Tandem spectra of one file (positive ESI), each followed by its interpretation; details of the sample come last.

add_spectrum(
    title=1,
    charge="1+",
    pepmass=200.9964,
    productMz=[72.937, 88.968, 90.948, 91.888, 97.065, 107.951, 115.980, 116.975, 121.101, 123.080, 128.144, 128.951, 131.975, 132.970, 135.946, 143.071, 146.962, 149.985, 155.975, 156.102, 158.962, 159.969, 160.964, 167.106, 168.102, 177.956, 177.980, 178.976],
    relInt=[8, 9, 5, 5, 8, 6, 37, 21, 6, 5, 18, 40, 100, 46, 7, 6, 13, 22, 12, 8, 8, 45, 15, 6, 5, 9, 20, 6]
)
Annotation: Reads as inorganic or metal-containing ion. tR 158 s.

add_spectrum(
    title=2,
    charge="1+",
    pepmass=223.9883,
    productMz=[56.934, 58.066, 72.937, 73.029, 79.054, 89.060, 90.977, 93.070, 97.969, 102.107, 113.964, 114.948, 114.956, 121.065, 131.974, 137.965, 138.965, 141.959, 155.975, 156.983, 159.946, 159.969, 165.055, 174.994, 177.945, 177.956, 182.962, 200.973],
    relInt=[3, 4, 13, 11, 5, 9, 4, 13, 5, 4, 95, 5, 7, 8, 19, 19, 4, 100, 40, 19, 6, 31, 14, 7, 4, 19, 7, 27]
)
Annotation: Reads as inorganic or metal-containing ion. tR 158 s.

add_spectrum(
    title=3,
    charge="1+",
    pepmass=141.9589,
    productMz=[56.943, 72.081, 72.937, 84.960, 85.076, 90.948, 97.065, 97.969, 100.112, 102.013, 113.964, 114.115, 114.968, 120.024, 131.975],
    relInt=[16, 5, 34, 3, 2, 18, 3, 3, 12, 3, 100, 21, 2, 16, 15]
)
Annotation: Reads as inorganic or metal-containing ion. tR 154 s.

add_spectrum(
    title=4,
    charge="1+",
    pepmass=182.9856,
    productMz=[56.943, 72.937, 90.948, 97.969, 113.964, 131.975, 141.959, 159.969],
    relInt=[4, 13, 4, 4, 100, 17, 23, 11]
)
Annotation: Reads as inorganic or metal-containing ion. tR 150 s.

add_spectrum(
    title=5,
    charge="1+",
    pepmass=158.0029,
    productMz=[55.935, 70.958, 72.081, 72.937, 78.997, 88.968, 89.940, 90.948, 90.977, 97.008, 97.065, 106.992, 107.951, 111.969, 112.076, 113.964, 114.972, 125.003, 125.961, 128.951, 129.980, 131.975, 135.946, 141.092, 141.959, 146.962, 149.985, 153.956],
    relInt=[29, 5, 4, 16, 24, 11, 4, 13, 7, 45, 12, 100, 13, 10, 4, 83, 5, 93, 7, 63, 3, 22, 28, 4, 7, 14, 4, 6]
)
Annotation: Likely iron adduct ion: FeC5H10O2+. A better scan would help confirm this. tR 137 s.

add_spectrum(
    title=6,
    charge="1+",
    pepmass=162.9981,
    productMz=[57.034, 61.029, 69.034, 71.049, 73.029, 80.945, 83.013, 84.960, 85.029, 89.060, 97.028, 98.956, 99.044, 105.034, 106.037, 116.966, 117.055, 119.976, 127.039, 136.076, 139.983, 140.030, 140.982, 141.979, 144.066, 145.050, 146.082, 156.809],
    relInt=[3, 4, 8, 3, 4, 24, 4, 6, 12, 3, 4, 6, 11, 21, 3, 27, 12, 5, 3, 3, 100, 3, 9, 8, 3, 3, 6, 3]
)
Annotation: Reads as inorganic or metal-containing ion. tR 136 s.

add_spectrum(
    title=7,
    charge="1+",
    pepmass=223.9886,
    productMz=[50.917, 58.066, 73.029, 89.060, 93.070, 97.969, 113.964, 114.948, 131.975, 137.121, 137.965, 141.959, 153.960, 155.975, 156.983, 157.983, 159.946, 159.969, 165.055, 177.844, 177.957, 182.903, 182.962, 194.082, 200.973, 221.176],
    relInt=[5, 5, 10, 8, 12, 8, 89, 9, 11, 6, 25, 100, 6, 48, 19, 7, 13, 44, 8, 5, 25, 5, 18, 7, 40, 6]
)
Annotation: Reads as inorganic or metal-containing ion. tR 147 s.

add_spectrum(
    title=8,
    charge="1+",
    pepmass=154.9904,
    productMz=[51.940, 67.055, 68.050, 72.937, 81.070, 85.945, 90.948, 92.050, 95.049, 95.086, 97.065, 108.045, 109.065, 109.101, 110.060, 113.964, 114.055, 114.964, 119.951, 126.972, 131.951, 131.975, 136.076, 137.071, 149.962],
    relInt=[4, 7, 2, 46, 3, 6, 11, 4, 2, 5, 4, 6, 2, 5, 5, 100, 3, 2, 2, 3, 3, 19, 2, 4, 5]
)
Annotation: Reads as inorganic or metal-containing ion. tR 153 s.

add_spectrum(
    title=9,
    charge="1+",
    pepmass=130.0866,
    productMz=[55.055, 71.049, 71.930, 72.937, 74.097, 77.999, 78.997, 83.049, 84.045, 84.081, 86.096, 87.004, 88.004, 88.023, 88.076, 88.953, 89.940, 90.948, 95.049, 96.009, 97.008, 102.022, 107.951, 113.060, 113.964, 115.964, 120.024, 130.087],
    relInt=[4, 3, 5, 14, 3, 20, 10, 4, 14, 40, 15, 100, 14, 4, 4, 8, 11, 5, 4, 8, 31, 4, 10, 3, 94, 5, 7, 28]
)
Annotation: Likely formula C6H11NO2 ([M+H]+, ion C6H12NO2+). Some main peaks are unassigned, so the spectrum may be mixed. tR 155 s.

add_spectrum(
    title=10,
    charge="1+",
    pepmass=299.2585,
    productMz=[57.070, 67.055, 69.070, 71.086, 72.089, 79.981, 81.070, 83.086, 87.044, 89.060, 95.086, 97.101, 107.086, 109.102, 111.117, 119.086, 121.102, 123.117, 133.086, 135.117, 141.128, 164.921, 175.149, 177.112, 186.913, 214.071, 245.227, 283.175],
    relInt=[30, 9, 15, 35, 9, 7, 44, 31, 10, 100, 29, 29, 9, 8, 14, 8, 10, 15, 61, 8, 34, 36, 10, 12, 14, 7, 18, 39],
    ann=["C4H9+", "C5H7+", "C5H9+", "C5H11+", "", "", "C6H9+", "C6H11+", "C4H7O2+", "", "C7H11+", "C7H13+", "C8H11+", "C8H13+", "C8H15+", "C9H11+", "C9H13+", "C9H15+", "", "C10H15+", "C9H17O+", "", "", "", "", "", "C18H29+ loss of 3 H2O", ""]
)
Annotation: Likely formula C18H34O3 ([M+H]+, ion C18H35O3+). tR 154 s.

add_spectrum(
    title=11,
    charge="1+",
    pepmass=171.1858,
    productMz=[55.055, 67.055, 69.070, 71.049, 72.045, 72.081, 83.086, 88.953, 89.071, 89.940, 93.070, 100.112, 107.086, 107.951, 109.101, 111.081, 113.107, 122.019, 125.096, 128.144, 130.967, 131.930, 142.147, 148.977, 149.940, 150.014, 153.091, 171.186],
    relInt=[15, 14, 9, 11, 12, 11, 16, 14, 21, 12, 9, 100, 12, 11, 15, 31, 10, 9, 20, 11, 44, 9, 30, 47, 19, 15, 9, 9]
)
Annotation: Likely formula C10H22N2 ([M+H]+, ion C10H23N2+). Some main peaks are unassigned, so the spectrum may be mixed. tR 146 s.

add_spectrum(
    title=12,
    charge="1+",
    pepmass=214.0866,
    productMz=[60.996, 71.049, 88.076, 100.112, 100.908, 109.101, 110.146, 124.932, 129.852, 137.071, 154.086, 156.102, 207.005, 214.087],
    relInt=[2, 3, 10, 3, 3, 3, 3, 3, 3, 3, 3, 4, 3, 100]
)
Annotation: Best ion formula, uncertain: C13H12NO2+. A better scan would help confirm this. tR 138 s.

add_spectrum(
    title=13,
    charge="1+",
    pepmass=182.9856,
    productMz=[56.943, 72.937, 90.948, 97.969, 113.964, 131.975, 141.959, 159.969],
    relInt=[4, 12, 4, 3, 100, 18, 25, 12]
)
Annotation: Reads as inorganic or metal-containing ion. tR 139 s.

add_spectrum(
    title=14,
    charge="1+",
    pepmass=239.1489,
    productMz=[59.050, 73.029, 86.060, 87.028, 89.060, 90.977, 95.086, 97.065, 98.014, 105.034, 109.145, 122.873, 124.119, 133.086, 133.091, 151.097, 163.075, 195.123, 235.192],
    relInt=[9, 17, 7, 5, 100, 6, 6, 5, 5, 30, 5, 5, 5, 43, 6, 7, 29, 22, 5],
    ann=["C3H7O+", "C3H5O2+", "", "", "C4H9O2+", "", "C7H11+", "C6H9O+", "", "C7H5O+", "", "", "", "C6H13O3+", "", "C6H15O4+ loss of C4H8O2", "", "C8H19O5+ loss of C2H4O", ""]
)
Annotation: Tentatively pentaethylene glycol, OCCOCCOCCOCCOCCO (C10H22O6, [M+H]+). Likely class: Organooxygen compounds. tR 143 s.
Ranked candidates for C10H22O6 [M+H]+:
pentaethylene glycol, OCCOCCOCCOCCOCCO (0.54)
not listed (0.46)

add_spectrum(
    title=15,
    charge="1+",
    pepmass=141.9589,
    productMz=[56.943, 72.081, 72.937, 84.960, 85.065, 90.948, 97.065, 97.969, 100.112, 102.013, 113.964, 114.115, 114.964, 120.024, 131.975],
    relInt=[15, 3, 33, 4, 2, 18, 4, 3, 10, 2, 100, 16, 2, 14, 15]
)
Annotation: Reads as inorganic or metal-containing ion. tR 143 s.

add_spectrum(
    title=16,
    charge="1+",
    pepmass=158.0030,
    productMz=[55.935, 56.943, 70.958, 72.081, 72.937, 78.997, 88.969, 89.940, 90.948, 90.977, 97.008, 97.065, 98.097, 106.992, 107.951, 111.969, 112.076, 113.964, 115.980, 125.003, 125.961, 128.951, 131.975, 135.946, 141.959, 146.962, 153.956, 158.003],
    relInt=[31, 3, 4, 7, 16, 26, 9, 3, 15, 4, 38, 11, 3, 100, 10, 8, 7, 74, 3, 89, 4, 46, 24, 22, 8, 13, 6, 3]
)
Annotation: Reads as inorganic or metal-containing ion. A better scan would help confirm this. tR 147 s.

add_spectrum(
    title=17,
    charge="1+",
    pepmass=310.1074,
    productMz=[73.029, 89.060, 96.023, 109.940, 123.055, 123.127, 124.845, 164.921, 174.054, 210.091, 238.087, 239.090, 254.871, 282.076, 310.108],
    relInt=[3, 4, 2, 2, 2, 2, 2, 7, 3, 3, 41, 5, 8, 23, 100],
    ann=["C3H5O2+", "", "", "", "", "", "", "", "C10H8NO2+", "C14H12NO+", "C15H12NO2+ loss of C3H4O2", "", "", "C16H12NO4+ loss of C2H4", "precursor"]
)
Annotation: Best ion formula, uncertain: C18H16NO4+. tR 145 s.
Ranked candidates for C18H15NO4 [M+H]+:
ethyl 4-(1,3-dioxo-4H-isoquinolin-2-yl)benzoate, CCOC(=O)c1ccc(N2C(=O)Cc3ccccc3C2=O)cc1 (0.17)
not listed (0.83)

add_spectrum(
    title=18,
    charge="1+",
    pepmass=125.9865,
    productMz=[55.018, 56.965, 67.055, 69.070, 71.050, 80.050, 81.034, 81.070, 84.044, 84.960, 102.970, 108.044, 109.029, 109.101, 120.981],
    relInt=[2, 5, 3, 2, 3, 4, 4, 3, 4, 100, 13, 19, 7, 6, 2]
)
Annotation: Likely calcium adduct ion: CaC3H4NO2+. tR 157 s.

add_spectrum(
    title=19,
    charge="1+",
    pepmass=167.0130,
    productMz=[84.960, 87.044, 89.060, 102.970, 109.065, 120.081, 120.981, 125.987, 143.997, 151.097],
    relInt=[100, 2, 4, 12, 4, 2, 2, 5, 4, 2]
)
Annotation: Reads as inorganic or metal-containing ion. tR 156 s.

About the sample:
Instrument: Q Exactive
Study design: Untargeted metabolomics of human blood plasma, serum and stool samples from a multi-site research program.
Run type: standard
Dataset: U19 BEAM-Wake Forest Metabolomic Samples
